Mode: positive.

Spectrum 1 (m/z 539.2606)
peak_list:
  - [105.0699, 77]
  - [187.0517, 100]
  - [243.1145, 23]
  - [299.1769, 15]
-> Fragments with one fitting formula: 105.0699 C8H9+. Ranked ion formulas (unconfirmed): C29H40NaO8+, score 0.52; C24H44O11P+, score 0.44. If right, neutral C29H40O8, [M+Na]+. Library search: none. It comes off at 286 s.

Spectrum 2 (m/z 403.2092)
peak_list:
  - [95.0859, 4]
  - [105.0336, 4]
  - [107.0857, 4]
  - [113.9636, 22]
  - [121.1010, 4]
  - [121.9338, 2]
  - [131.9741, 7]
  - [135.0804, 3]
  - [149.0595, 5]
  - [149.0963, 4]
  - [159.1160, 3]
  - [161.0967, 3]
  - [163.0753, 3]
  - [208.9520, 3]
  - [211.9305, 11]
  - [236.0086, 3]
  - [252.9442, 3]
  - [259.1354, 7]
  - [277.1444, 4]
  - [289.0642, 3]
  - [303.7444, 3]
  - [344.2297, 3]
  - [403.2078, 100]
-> Ion formula probably C21H32NaO6+. This scan alone may not settle the call. It comes off at 279 s.

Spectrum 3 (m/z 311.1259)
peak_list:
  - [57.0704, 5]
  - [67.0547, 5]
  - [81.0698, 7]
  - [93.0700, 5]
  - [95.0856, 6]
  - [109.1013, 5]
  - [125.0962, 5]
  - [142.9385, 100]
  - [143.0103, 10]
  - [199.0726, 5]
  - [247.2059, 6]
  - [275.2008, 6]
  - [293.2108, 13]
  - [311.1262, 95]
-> Fragments with one fitting formula: 125.0962 C8H13O+, 95.0856 C7H11+, 81.0698 C6H9+. No formula scored well. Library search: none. It comes off at 283 s.

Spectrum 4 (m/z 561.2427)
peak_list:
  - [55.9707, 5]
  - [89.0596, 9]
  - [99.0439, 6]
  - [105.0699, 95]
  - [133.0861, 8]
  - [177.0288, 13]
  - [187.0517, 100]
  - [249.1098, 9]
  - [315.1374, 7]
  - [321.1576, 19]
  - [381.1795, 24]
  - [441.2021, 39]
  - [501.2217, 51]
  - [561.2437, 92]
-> Precursor loses C2H4O2 to 501.2217, C6H12O6 to 381.1795. Fragments with one fitting formula: 133.0861 C6H13O3+, 105.0699 C8H9+, 99.0439 C5H7O2+, 89.0596 C4H9O2+. No formula scored well. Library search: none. It comes off at 287 s.

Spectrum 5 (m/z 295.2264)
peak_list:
  - [55.0547, 17, "C4H7+"]
  - [57.0703, 31, "C4H9+"]
  - [67.0545, 38, "C5H7+"]
  - [69.0701, 24, "C5H9+"]
  - [71.0858, 13, "C5H11+"]
  - [79.0543, 23, "C6H7+"]
  - [81.0700, 43, "C6H9+"]
  - [83.0856, 27, "C6H11+"]
  - [91.0542, 15, "C7H7+"]
  - [93.0698, 40, "C7H9+"]
  - [95.0490, 18, "C6H7O+"]
  - [95.0854, 38, "C7H11+"]
  - [97.1011, 15, "C7H13+"]
  - [105.0698, 17, "C8H9+"]
  - [107.0854, 27, "C8H11+"]
  - [109.1011, 24, "C8H13+"]
  - [119.0854, 18, "C9H11+"]
  - [121.1010, 23, "C9H13+"]
  - [127.1116, 14, "C8H15O+"]
  - [133.1011, 22, "C10H13+"]
  - [135.1167, 18, "C10H15+"]
  - [147.1166, 18, "C11H15+"]
  - [151.1115, 13, "C10H15O+"]
  - [161.1324, 14, "C12H17+"]
  - [165.1272, 13, "C11H17O+"]
  - [179.1429, 44, "C12H19O+"]
  - [277.2160, 83, "C18H29O2+ loss of H2O"]
  - [295.2264, 100, "C18H31O3+ precursor"]
-> Likely formula C18H30O3 ([M+H]+, ion C18H31O3+). Class: Fatty Acyls. Confidence 0.98. It comes off at 288 s.

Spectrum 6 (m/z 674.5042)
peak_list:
  - [55.0547, 9, "C4H7+"]
  - [57.0704, 14, "C4H9+"]
  - [59.0496, 53, "C3H7O+"]
  - [69.0340, 7, "C4H5O+"]
  - [69.0702, 38, "C5H9+"]
  - [71.0857, 5, "C5H11+"]
  - [81.0700, 9, "C6H9+"]
  - [81.1038, 4]
  - [83.0856, 15, "C6H11+"]
  - [87.0443, 9, "C4H7O2+"]
  - [89.0597, 100, "C4H9O2+"]
  - [95.0854, 6, "C7H11+"]
  - [97.1013, 24, "C7H13+"]
  - [109.1015, 11, "C8H13+"]
  - [111.1169, 18, "C8H15+"]
  - [117.0910, 21, "C6H13O2+"]
  - [123.1172, 7, "C9H15+"]
  - [125.0961, 9, "C8H13O+"]
  - [125.1322, 9, "C9H17+"]
  - [133.0858, 67, "C6H13O3+"]
  - [143.9797, 5]
  - [145.1011, 7, "C11H13+"]
  - [177.1124, 11, "C8H17O4+"]
  - [204.9030, 6]
  - [227.1276, 7, "C12H19O4+"]
  - [338.9716, 5]
  - [405.3417, 6]
  - [415.7791, 5]
-> [M+NH4]+ of C33H68O12; a weak lead is CCCCCCCCCCCOCCOCCOCCOCCOCCOCCOCCOCCOCCOCCOCCO or something close to it. Confidence 0.51. It comes off at 279 s.

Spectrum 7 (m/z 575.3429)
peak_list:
  - [55.0548, 12, "C4H7+"]
  - [67.0543, 8, "C5H7+"]
  - [69.0338, 4, "C4H5O+"]
  - [69.0701, 4, "C5H9+"]
  - [79.0544, 8, "C6H7+"]
  - [81.0700, 8, "C6H9+"]
  - [83.0855, 19, "C6H11+"]
  - [93.0701, 7, "C7H9+"]
  - [95.0857, 4, "C7H11+"]
  - [97.1011, 68, "C7H13+"]
  - [107.0856, 27, "C8H11+"]
  - [109.1012, 6, "C8H13+"]
  - [125.0961, 100, "C8H13O+"]
  - [135.0803, 7, "C9H11O+"]
  - [143.1068, 11, "C8H15O2+"]
  - [153.0909, 15, "C9H13O2+"]
  - [171.1016, 17, "C9H15O3+"]
  - [189.1118, 91, "C9H17O4+"]
  - [227.1277, 81, "C12H19O4+"]
  - [245.1397, 17]
  - [355.3013, 5]
  - [369.2274, 39, "C20H33O6+"]
  - [387.2365, 44, "C20H35O7+"]
  - [397.2221, 10, "C21H33O7+"]
  - [415.2347, 24]
  - [539.3221, 15, "C29H47O9+ loss of 2 H2O"]
  - [557.3227, 4]
-> Ion formula probably C29H51O11+. It comes off at 280 s.

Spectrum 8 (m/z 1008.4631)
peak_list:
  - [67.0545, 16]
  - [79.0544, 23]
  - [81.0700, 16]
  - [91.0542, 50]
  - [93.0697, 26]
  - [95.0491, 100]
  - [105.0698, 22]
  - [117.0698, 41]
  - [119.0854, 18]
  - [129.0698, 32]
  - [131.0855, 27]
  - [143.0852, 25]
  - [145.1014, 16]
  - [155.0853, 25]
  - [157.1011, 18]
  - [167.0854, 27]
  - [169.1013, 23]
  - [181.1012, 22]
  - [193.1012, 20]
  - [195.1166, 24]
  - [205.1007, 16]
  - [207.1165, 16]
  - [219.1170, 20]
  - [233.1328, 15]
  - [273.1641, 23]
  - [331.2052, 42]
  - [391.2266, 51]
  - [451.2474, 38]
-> Fragments with one fitting formula: 169.1013 C13H13+, 157.1011 C12H13+, 155.0853 C12H11+, 145.1014 C11H13+, 143.0852 C11H11+, 131.0855 C10H11+, 129.0698 C10H9+, 119.0854 C9H11+, 117.0698 C9H9+, 105.0698 C8H9+, 95.0491 C6H7O+, 93.0697 C7H9+, 91.0542 C7H7+, 81.0700 C6H9+, 79.0544 C6H7+, 67.0545 C5H7+. No formula scored well. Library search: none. It comes off at 289 s.

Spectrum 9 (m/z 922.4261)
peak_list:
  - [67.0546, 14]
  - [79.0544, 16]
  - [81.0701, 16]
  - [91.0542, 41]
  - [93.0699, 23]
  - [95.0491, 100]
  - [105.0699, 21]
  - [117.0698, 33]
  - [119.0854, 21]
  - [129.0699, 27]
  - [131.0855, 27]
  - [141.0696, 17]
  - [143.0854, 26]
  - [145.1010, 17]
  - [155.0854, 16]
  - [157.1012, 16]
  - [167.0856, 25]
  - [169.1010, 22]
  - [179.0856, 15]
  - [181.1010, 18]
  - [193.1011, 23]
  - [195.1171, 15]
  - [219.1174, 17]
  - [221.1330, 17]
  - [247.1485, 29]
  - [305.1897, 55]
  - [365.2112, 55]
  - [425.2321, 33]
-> Fragments with one fitting formula: 169.1010 C13H13+, 167.0856 C13H11+, 157.1012 C12H13+, 155.0854 C12H11+, 145.1010 C11H13+, 143.0854 C11H11+, 141.0696 C11H9+, 131.0855 C10H11+, 129.0699 C10H9+, 119.0854 C9H11+, 117.0698 C9H9+, 105.0699 C8H9+, 95.0491 C6H7O+, 93.0699 C7H9+, 91.0542 C7H7+, 81.0701 C6H9+, 79.0544 C6H7+, 67.0546 C5H7+. No formula scored well. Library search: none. It comes off at 283 s.

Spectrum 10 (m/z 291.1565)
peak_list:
  - [57.0703, 4, "C4H9+"]
  - [67.0546, 4, "C5H7+"]
  - [71.0858, 11, "C5H11+"]
  - [79.0545, 4, "C6H7+"]
  - [81.0701, 8, "C6H9+"]
  - [85.0648, 4, "C5H9O+"]
  - [93.0700, 8, "C7H9+"]
  - [95.0854, 6, "C7H11+"]
  - [99.0805, 11, "C6H11O+"]
  - [105.0698, 4, "C8H9+"]
  - [107.0855, 5, "C8H11+"]
  - [109.0651, 3, "C7H9O+"]
  - [119.0854, 5, "C9H11+"]
  - [121.1012, 5, "C9H13+"]
  - [127.1116, 5, "C8H15O+"]
  - [135.0805, 4, "C9H11O+"]
  - [137.0963, 4, "C9H13O+"]
  - [149.0960, 3, "C10H13O+"]
  - [151.1118, 5, "C10H15O+"]
  - [161.0960, 3, "C11H13O+"]
  - [163.1119, 3, "C11H15O+"]
  - [175.1118, 6, "C12H15O+"]
  - [177.1276, 5, "C12H17O+"]
  - [187.1111, 4, "C13H15O+"]
  - [193.1224, 10, "C12H17O2+ loss of C3H7NaO2"]
  - [245.1904, 6]
  - [273.1851, 9]
  - [291.1567, 100, "C15H24NaO4+ precursor"]
-> Likely formula C15H24O4 ([M+Na]+, ion C15H24NaO4+). Confidence 0.88. It comes off at 287 s.

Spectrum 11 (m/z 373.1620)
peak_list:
  - [91.0541, 2, "C7H7+"]
  - [95.0487, 2, "C6H7O+"]
  - [105.0335, 34, "C7H5O+"]
  - [107.0853, 3, "C8H11+"]
  - [121.8431, 3]
  - [149.0597, 34, "C9H9O2+"]
  - [161.0964, 3, "C11H13O+"]
  - [163.0390, 25, "C9H7O3+"]
  - [174.0251, 3]
  - [197.0802, 7, "C10H13O4+"]
  - [207.0648, 9, "C11H11O4+"]
  - [216.0506, 2]
  - [222.9194, 5]
  - [251.1244, 3, "C12H20NaO4+"]
  - [254.2473, 8]
  - [294.1088, 3]
  - [373.1612, 100, "C19H26NaO6+ precursor"]
-> Likely formula C19H26O6 ([M+Na]+, ion C19H26NaO6+). This scan alone may not settle the call. Confidence 0.72. It comes off at 281 s.

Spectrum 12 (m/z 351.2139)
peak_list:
  - [69.9097, 5]
  - [81.0702, 11, "C6H9+"]
  - [93.0695, 9, "C7H9+"]
  - [95.0854, 10, "C7H11+"]
  - [105.0333, 9, "C7H5O+"]
  - [105.0699, 8, "C8H9+"]
  - [109.1010, 7, "C8H13+"]
  - [113.0594, 9, "C6H9O2+"]
  - [114.9009, 5]
  - [125.0964, 7, "C8H13O+"]
  - [149.0596, 8, "C9H9O2+"]
  - [215.0579, 7]
  - [229.0750, 12]
  - [263.1258, 13, "C13H20NaO4+ loss of C5H12O"]
  - [333.2041, 14, "C18H30NaO4+ loss of H2O"]
  - [351.2151, 100, "C18H32NaO5+ precursor"]
-> Likely formula C18H32O5 ([M+Na]+, ion C18H32NaO5+). This scan alone may not settle the call. Confidence 0.85. It comes off at 290 s.

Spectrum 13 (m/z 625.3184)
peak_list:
  - [55.0547, 5, "C4H7+"]
  - [67.0546, 5, "C5H7+"]
  - [83.0855, 8, "C6H11+"]
  - [97.1012, 35, "C7H13+"]
  - [107.0855, 7, "C8H11+"]
  - [125.0961, 47, "C8H13O+"]
  - [142.9382, 7]
  - [171.1016, 6, "C9H15O3+"]
  - [189.1120, 28, "C9H17O4+"]
  - [211.0941, 100, "C9H16NaO4+"]
  - [227.1281, 40, "C12H19O4+"]
  - [249.1098, 5, "C12H18NaO4+"]
  - [311.1253, 19]
  - [337.2342, 18, "C18H34NaO4+"]
  - [437.2140, 64, "C21H34NaO8+"]
  - [625.3192, 90, "C30H50NaO12+ precursor"]
-> Ion formula probably C30H50NaO12+. It comes off at 283 s.

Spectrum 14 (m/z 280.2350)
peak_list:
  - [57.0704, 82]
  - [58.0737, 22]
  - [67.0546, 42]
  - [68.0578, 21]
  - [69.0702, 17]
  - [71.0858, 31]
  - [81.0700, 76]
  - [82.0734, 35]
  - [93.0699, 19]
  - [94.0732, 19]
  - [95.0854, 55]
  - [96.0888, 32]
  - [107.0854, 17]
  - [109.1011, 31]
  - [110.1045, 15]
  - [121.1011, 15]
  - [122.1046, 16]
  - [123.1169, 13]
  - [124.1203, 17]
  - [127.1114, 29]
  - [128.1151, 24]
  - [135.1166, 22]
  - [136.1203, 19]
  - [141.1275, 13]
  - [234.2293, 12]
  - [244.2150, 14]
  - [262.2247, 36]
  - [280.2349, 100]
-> Ion formula C18H31O2+; adduct and structure open. Class: Fatty Acyls. The selected precursor is its M+1 isotope peak. Confidence 0.98. It comes off at 288 s.

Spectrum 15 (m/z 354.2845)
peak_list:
  - [59.0496, 18, "C3H7O+"]
  - [87.0441, 9, "C4H7O2+"]
  - [103.0753, 100, "C5H11O2+"]
  - [105.0335, 8, "C7H5O+"]
  - [149.0597, 28]
-> Ion formula probably C17H40NO6+. Confidence 0.64. It comes off at 290 s.
Ranked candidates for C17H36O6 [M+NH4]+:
- CCCCOCCOCCOCOCCOCCOCCCC 0.34
- other 0.66

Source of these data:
Organism or sample type: Homo sapiens
Instrument: Q Exactive
Treatment: bacteriophage therapy with antibiotics
Extract: ethanol-water (1:1)
Clinical group: Staphylococcus aureus device infection
Material: nasal cavity swab
Time: day 6
Method: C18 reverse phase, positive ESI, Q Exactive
Study: Bacteriophage
Keywords: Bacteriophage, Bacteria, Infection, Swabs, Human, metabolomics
